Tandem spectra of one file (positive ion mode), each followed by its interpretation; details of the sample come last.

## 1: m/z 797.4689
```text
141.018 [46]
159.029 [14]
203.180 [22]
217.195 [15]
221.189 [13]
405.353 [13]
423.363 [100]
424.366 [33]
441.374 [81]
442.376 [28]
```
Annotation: Tentatively Soyasaponin III, CC1(C)CC(O)C2(C)CCC3(C)C(=CCC4C5(C)CCC(OC6OC(C(=O)O)C(O)C(O)C6OC6OC(CO)C(O)C(O)C6O)C(C)(CO)C5CCC43C)C2C1 or a related isomer (C42H68O14, [M+H]+). Class: Prenol lipids. RT = 354 s.
Chance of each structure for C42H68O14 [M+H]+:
- 0.69 Soyasaponin III, CC1(C)CC(O)C2(C)CCC3(C)C(=CCC4C5(C)CCC(OC6OC(C(=O)O)C(O)C(O)C6OC6OC(CO)C(O)C(O)C6O)C(C)(CO)C5CCC43C)C2C1
- 0.07 CC1(C)CC2C3=CCC4C5(C)CCC(OC6OC(C(=O)O)C(O)C(O)C6OC6OC(CO)C(O)C(O)C6O)C(C)(CO)C5CCC4(C)C3(C)CCC2(C)CC1O
- 0.24 something else

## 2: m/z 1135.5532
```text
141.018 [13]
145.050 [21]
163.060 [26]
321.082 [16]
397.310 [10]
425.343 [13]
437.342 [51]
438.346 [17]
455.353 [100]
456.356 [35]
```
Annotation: Likely formula C54H86O25 ([M+H]+, ion C54H87O25+). RT = 311 s

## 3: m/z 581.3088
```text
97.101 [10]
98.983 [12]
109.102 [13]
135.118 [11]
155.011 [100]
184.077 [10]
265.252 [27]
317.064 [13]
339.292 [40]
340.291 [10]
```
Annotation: Tentatively the lipid LPI 18:1 (C27H51O12P, [M+H-H2O]+). RT = 418 s

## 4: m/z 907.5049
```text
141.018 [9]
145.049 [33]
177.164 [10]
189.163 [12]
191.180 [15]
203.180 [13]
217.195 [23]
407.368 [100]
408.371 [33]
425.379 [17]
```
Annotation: Low-mass fragments fit 145.049 C6H9O4+, 141.018 C6H5O4+. RT = 388 s

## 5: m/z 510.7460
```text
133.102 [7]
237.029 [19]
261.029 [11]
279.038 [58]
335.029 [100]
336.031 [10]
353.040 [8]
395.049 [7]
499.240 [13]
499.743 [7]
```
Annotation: No confident match or formula. RT = 353 s

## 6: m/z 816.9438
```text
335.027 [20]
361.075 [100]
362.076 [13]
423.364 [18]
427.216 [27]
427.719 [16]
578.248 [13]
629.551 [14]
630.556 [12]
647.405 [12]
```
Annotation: Unknown. RT = 356 s

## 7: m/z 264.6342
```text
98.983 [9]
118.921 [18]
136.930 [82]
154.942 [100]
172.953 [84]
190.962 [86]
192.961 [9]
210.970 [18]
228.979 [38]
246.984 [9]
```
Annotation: Likely inorganic or metal-containing ion. RT = 419 s

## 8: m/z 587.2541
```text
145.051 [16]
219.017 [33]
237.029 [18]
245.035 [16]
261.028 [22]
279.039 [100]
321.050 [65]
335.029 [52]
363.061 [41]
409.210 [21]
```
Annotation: Low-mass fragments fit 145.051 C7H5N4+. RT = 311 s

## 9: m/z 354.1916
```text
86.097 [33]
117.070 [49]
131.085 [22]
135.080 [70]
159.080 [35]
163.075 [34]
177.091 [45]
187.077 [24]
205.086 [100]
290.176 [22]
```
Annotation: Neutral losses: CH2O2 + H2O to 290.176. Main product ions: 205.086 C12H13O3+, 135.080 C9H11O+. Likely formula C18H27NO6 ([M+H]+, ion C18H28NO6+). RT = 260 s

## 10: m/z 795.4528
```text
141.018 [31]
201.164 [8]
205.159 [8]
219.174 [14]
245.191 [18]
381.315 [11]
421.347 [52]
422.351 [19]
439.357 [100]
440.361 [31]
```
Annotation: [M+H]+ of C42H66O14; probably CC1(C)CC(=O)C2(C)CCC3(C)C(=CCC4C5(C)CCC(OC6OC(C(=O)O)C(O)C(O)C6OC6OC(CO)C(O)C(O)C6O)C(C)(CO)C5CCC43C)C2C1 or a near isomer. RT = 367 s

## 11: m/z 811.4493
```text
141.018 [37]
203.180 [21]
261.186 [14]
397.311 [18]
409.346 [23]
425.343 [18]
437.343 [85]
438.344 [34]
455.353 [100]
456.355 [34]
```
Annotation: Tentatively CC1(C)CCC2(C(=O)O)CCC3(C)C(=CCC4C5(C)CCC(OC6OC(C(=O)O)C(O)C(O)C6OC6OC(CO)C(O)C(O)C6O)C(C)(CO)C5CCC43C)C2C1 or a related isomer (C42H66O15, [M+H]+). RT = 310 s.
Chance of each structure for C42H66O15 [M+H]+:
- 0.08 Azukisaponin III, CC1(C(=O)O)CCC2(C)CCC3(C)C(=CCC4C5(C)CCC(OC6OC(C(=O)O)C(O)C(O)C6OC6OC(CO)C(O)C(O)C6O)C(C)(CO)C5CCC43C)C2C1
- 0.05 Spinasaponin B, CC1(C)CCC2(C(=O)O)CCC3(C)C(=CCC4C5(C)CCC(OC6OC(C(=O)O)C(O)C(OC7OC(CO)C(O)C(O)C7O)C6O)C(C)(CO)C5CCC43C)C2C1
- 0.03 CC1(C)CCC2(C(=O)O)CCC3(C)C(=CCC4C5(C)CCC(OC6OC(C(=O)O)C(O)C(O)C6OC6OC(CO)C(O)C(O)C6O)C(C)(CO)C5CCC43C)C2C1
- 0.84 something else

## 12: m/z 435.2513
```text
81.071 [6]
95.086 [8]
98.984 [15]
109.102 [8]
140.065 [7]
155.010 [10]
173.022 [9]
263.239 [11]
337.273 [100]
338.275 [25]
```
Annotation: Neutral losses: H3PO4 to 337.273. Tentatively the lipid LPA 18:2 (C21H39O7P, [M+H]+). RT = 426 s

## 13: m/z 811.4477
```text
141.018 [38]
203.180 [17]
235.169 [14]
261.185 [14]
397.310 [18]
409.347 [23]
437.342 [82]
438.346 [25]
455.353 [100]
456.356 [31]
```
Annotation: Likely formula C42H66O15 ([M+H]+, ion C42H67O15+). Class: Prenol lipids. RT = 370 s.
Chance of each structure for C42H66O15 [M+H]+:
- 0.07 Azukisaponin III, CC1(C(=O)O)CCC2(C)CCC3(C)C(=CCC4C5(C)CCC(OC6OC(C(=O)O)C(O)C(O)C6OC6OC(CO)C(O)C(O)C6O)C(C)(CO)C5CCC43C)C2C1
- 0.05 Spinasaponin B, CC1(C)CCC2(C(=O)O)CCC3(C)C(=CCC4C5(C)CCC(OC6OC(C(=O)O)C(O)C(OC7OC(CO)C(O)C(O)C7O)C6O)C(C)(CO)C5CCC43C)C2C1
- 0.88 something else

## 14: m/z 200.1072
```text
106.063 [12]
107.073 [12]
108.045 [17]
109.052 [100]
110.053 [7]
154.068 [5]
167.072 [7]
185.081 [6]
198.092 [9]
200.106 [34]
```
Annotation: Tentatively 3-(4-methylanilino)phenol, Cc1ccc(Nc2cccc(O)c2)cc1 or a related isomer (C13H13NO, [M+H]+). Class: Benzene and substituted derivatives. RT = 337 s

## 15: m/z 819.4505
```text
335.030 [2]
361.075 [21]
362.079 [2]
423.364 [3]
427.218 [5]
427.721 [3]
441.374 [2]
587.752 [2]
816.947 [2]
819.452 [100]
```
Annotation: Likely formula C42H68O14 ([M+Na]+, ion C42H68NaO14+). A better scan would help confirm this. RT = 356 s.
Chance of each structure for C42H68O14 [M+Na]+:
- 0.32 Soyasaponin III, CC1(C)CC(O)C2(C)CCC3(C)C(=CCC4C5(C)CCC(OC6OC(C(=O)O)C(O)C(O)C6OC6OC(CO)C(O)C(O)C6O)C(C)(CO)C5CCC43C)C2C1
- 0.06 CC1(C)CCC2(CO)C(O)CC3(C)C(=CCC4C5(C)CCC(OC6OC(C(=O)O)C(O)C(OC7OC(CO)C(O)C(O)C7O)C6O)C(C)(C)C5CCC43C)C2C1
- 0.06 CC1(C)CCC2(CO)C(O)CC3(C)C(=CCC4C5(C)CCC(OC6OC(C(=O)O)C(O)C(O)C6OC6OC(CO)C(O)C(O)C6O)C(C)(C)C5CCC43C)C2C1
- 0.03 CC1(C)CCC2(C(=O)O)CCC3(C)C(CCC4C5(C)CCCC(C)(OC6OC(C(=O)O)C(O)C(O)C6OC6OC(CO)C(O)C(O)C6O)C5CCC43C)C2(C)C1
- 0.53 something else

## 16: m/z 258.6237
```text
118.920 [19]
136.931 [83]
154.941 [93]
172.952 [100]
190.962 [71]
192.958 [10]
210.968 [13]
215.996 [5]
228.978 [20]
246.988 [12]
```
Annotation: Likely inorganic or metal-containing ion. RT = 401 s

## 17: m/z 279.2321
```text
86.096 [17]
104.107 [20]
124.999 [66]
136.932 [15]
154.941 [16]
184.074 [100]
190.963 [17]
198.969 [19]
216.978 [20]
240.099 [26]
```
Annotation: Low-mass fragments fit 86.096 C5H12N+. RT = 386 s

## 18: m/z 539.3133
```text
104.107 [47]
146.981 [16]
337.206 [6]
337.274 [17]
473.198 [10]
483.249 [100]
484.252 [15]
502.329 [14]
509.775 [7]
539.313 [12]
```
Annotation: Low-mass fragments fit 104.107 C5H14NO+. Often a marker: 104.107 (choline); isomers are possible. RT = 410 s

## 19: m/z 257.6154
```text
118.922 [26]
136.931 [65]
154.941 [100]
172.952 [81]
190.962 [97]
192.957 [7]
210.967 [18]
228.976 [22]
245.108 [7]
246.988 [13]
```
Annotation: Likely inorganic or metal-containing ion. RT = 383 s

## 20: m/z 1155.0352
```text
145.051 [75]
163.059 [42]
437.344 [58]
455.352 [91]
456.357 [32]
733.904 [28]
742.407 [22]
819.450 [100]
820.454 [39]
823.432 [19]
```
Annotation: Low-mass fragments fit 145.051 C7H5N4+. RT = 310 s

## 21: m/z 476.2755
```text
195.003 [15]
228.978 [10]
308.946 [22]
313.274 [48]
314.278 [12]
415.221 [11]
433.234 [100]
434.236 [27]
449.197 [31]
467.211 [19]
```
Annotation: Fragments: 415.221 C19H37NaO6P+, 313.274 C19H37O3+, 195.003 C3H9NaO6P+. Tentatively the lipid LPE 16:0 (C21H44NO7P, [M+Na]+). RT = 420 s

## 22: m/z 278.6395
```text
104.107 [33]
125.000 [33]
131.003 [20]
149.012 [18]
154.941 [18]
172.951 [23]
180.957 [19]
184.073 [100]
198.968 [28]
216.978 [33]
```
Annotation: Unassigned. RT = 391 s

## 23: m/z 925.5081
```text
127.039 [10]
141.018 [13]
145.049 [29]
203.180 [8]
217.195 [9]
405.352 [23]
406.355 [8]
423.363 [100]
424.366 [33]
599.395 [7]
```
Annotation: Low-mass fragments fit 145.049 C6H9O4+, 141.018 C6H5O4+, 127.039 C6H7O3+. RT = 377 s

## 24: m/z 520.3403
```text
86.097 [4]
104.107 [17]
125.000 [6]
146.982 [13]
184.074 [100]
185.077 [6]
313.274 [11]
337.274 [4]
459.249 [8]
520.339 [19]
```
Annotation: Tentatively the lipid LPC 18:2 (C26H50NO7P, [M+H]+). RT = 416 s

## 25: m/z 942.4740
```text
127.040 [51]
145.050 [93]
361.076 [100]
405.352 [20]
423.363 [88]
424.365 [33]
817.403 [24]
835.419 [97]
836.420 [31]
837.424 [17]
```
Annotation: Low-mass fragments fit 145.050 C6H9O4+. RT = 378 s

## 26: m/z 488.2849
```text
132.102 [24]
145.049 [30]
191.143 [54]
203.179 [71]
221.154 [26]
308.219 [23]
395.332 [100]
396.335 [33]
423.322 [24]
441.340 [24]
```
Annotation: Low-mass fragments fit 145.049 C6H9O4+, 132.102 C6H14NO2+. RT = 286 s

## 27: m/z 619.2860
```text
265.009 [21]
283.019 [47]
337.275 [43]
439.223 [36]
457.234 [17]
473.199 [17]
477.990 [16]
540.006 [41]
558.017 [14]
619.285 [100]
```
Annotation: Neutral losses: C6H12O6 to 439.223. Likely the lipid LPI 18:2 (C27H49O12P, [M+Na]+). RT = 397 s

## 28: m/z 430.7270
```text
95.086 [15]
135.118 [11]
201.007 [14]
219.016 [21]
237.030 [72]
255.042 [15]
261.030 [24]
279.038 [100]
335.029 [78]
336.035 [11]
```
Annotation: Unassigned. RT = 369 s

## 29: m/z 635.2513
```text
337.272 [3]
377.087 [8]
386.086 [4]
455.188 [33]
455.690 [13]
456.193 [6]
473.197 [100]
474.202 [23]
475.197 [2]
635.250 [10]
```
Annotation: Neutral losses: C6H10O5 to 473.197, C6H12O6 to 455.188. RT = 397 s

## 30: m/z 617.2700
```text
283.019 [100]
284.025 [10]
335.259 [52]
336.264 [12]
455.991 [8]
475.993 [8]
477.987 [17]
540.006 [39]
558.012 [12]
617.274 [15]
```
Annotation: Likely formula C27H47O12P ([M+Na]+, ion C27H47NaO12P+). RT = 374 s

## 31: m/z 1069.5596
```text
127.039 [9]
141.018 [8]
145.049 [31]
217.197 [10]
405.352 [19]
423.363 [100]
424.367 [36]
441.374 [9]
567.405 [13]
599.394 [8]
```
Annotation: [M+H]+ of C54H84O21; probably Soyasaponin bg, CC1=C(O)C(=O)CC(OC2CC(C)(C)CC3C4=CCC5C6(C)CCC(OC7OC(C(=O)O)C(O)C(O)C7OC7OC(CO)C(O)C(O)C7OC7OC(C)C(O)C(O)C7O)C(C)(CO)C6CCC5(C)C4(C)CCC23C)O1 or a near isomer. RT = 366 s.
Chance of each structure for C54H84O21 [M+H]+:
- 0.72 Soyasaponin bg, CC1=C(O)C(=O)CC(OC2CC(C)(C)CC3C4=CCC5C6(C)CCC(OC7OC(C(=O)O)C(O)C(O)C7OC7OC(CO)C(O)C(O)C7OC7OC(C)C(O)C(O)C7O)C(C)(CO)C6CCC5(C)C4(C)CCC23C)O1
- 0.28 something else

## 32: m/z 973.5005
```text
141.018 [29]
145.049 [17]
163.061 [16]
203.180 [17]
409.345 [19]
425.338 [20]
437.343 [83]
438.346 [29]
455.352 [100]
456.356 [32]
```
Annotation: Tentatively CC1(C)CCC2(C(=O)OC3OC(CO)C(O)C(O)C3O)CCC3(C)C(=CCC4C5(C)CCC(OC6OC(C(=O)O)C(O)C(O)C6OC6OC(CO)C(O)C(O)C6O)C(C)(CO)C5CCC43C)C2C1 or a related isomer (C48H76O20, [M+H]+). RT = 327 s

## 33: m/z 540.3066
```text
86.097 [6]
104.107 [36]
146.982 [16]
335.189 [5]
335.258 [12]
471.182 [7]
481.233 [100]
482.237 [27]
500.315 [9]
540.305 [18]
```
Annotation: Neutral losses: C3H9N to 481.233. Likely formula C26H48NO7P ([M+Na]+, ion C26H48NNaO7P+). Class: Glycerophospholipids. RT = 392 s

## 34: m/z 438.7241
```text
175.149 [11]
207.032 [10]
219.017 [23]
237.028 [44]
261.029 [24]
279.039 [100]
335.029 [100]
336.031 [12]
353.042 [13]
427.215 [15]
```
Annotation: Not annotated. RT = 356 s

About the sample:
Source given for the study: food metagenome
Acquired on: maXis
Study design: Global FoodOmics survey of grain, nut, seed and legume foods, each extracted with ethanol and profiled by untargeted LC-MS/MS. The runs compare food types; no intervention is applied.
Preparation in this study: Standard ethanol extraction; C18 reversed-phase UHPLC; Bruker maXis Impact QTOF, positive polarity LC-MS/MS.
Sample metadata: method: C18 RP-UHPLC, positive mode, maXis Impact; extract: ethanol; material: adzuki bean
Dataset: GFOP - Food - Plate11 grain nut
Accession: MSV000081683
